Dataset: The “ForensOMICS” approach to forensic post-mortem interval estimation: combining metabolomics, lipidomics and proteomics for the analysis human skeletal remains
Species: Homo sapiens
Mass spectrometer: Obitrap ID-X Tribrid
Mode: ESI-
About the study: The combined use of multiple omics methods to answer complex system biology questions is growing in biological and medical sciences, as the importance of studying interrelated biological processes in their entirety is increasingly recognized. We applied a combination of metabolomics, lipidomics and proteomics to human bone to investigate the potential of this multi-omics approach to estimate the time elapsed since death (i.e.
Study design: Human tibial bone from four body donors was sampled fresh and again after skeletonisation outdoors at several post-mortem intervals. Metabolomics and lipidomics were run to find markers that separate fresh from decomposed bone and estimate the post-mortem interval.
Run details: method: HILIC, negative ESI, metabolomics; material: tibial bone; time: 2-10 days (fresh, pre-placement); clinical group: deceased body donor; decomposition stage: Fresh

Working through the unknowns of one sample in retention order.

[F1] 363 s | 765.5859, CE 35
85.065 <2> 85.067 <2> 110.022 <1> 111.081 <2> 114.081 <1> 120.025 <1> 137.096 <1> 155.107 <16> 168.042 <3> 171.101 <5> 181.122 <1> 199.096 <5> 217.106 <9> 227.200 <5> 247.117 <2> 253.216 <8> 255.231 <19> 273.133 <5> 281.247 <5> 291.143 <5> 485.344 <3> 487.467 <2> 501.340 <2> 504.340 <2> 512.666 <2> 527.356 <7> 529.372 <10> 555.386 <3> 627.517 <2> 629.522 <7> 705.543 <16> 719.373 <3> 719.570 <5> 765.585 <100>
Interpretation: Tentative composition C45H81O9-.
Peak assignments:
  765.585: precursor
  629.522: C44H69O2-
  627.517: C37H71O7-
  555.386: C31H55O8-
  529.372: C29H53O8-
  527.356: C29H51O8-
  501.340: C27H49O8-
  487.467: C30H63O4-
  485.344: C27H49O7-
  291.143: C13H23O7-
  281.247: C18H33O2-
  273.133: C13H21O6-
  255.231: C16H31O2-
  253.216: C16H29O2-
  247.117: C11H19O6-
  227.200: C14H27O2-
  217.106: C10H17O5-
  199.096: C10H15O4-
  181.122: C11H17O2-
  171.101: C9H15O3-
  155.107: C9H15O2-
  137.096: C9H13O-
  111.081: C7H11O-
  85.067: C5H9O-
  85.065: C5H9O-

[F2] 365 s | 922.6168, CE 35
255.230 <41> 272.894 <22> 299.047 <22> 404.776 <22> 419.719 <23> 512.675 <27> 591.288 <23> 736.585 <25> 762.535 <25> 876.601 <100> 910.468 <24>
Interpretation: Tentative composition C51H89NO11P-. The spectrum may be mixed.
Peak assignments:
  876.601: C50H87NO9P- (CH2O2 lost)
  762.535: C44H77NO7P-
  591.288: C28H48O11P-
  255.230: C16H31O2-

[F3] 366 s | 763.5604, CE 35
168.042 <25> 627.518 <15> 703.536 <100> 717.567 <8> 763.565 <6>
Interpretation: Likely the lipid SM 34:1;O3 (C39H79N2O7P, [M+HCOO]-). This scan alone may not settle the call.
Peak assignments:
  763.565: precursor
  703.536: C38H76N2O7P- (C2H4O2 lost)
  168.042: C4H11NO4P-

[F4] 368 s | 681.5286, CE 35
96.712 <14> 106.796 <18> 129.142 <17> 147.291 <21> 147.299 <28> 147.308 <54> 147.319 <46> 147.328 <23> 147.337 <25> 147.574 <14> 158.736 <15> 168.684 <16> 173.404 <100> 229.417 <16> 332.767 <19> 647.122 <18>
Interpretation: Ion formula C40H73O8-; adduct and structure open. This scan alone may not settle the call. Much of the strong signal is not assigned to this ion.

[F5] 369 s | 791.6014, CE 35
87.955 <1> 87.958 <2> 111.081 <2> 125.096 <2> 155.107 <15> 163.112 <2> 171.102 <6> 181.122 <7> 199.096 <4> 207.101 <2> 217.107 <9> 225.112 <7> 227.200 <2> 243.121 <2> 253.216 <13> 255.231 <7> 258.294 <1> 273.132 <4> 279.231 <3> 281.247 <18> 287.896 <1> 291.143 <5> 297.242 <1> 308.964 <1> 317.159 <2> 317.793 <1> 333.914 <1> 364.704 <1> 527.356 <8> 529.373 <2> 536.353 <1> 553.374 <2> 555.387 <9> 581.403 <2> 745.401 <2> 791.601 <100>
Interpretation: Tentative composition C47H83O9-.
Peak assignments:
  791.601: precursor
  581.403: C33H57O8-
  555.387: C31H55O8-
  553.374: C31H53O8-
  529.373: C29H53O8-
  527.356: C29H51O8-
  317.159: C15H25O7-
  297.242: C18H33O3-
  291.143: C13H23O7-
  281.247: C18H33O2-
  279.231: C18H31O2-
  273.132: C13H21O6-
  255.231: C16H31O2-
  253.216: C16H29O2-
  243.121: C12H19O5-
  227.200: C14H27O2-
  225.112: C12H17O4-
  217.107: C10H17O5-
  207.101: C12H15O3-
  199.096: C10H15O4-
  181.122: C11H17O2-
  171.102: C9H15O3-
  163.112: C11H15O-
  155.107: C9H15O2-
  125.096: C8H13O-
  111.081: C7H11O-

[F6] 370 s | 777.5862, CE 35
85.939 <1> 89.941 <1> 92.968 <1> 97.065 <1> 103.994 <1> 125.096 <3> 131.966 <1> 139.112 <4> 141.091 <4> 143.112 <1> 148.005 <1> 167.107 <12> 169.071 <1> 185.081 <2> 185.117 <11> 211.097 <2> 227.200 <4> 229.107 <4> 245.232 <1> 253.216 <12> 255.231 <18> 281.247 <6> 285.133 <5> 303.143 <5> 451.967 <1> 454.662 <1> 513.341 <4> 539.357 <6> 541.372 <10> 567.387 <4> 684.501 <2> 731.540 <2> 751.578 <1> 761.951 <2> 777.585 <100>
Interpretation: Tentative composition C46H81O9-.
Peak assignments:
  777.585: precursor
  731.540: C44H75O8- (C2H6O lost)
  567.387: C32H55O8-
  541.372: C30H53O8-
  539.357: C30H51O8-
  513.341: C28H49O8-
  303.143: C14H23O7-
  285.133: C14H21O6-
  281.247: C18H33O2-
  255.231: C16H31O2-
  253.216: C16H29O2-
  229.107: C11H17O5-
  227.200: C14H27O2-
  211.097: C11H15O4-
  185.117: C10H17O3-
  185.081: C9H13O4-
  169.071: C5H13O6-
  167.107: C10H15O2-
  141.091: C8H13O2-
  139.112: C9H15O-
  125.096: C8H13O-
  97.065: C6H9O-

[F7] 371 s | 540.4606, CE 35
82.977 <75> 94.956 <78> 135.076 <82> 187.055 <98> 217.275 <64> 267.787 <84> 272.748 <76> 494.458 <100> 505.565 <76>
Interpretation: Tentative composition C32H62NO5-. This scan alone may not settle the call. Much of the strong signal is not assigned to this ion.

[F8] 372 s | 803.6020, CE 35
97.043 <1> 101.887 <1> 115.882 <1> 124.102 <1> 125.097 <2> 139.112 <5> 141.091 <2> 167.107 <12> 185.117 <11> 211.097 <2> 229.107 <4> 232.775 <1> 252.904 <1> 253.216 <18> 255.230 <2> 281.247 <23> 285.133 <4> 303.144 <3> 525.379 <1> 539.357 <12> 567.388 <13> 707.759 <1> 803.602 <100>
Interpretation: Tentative composition C48H83O9-.
Peak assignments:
  803.602: precursor
  567.388: C32H55O8-
  539.357: C30H51O8-
  525.379: C30H53O7-
  303.144: C14H23O7-
  285.133: C14H21O6-
  281.247: C18H33O2-
  255.230: C16H31O2-
  253.216: C16H29O2-
  229.107: C11H17O5-
  211.097: C11H15O4-
  185.117: C10H17O3-
  167.107: C10H15O2-
  141.091: C8H13O2-
  139.112: C9H15O-
  125.097: C8H13O-
